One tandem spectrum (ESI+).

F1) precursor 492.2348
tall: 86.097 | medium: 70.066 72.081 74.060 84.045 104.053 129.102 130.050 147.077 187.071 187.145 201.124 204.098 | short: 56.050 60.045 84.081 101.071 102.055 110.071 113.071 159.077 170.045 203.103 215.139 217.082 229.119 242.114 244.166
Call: Small ions: 159.077 C6H11N2O3+, 147.077 C5H11N2O3+, 130.050 C5H8NO3+, 113.071 C5H9N2O+, 110.071 C5H8N3+, 102.055 C4H8NO2+, 101.071 C4H9N2O+, 86.097 C5H12N+, 84.081 C5H10N+, 84.045 C4H6NO+, 74.060 C3H8NO+, 72.081 C4H10N+, 70.066 C4H8N+, 60.045 C2H6NO+, 56.050 C3H6N+. Formula: undetermined. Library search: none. Elutes at 31 s.

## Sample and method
Source: Mus musculus
Acquired on: Q Exactive
Preparation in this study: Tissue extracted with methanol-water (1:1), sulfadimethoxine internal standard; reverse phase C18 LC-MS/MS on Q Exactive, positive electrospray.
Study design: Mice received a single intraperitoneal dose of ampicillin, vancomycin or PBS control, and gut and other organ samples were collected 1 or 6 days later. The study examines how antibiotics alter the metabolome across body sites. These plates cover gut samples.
Sample metadata: method: reverse phase C18, positive ESI, Q Exactive; extract: methanol-water (1:1); material: duodenum
Study: ABX 3D Mouse Plates 1-16
Repository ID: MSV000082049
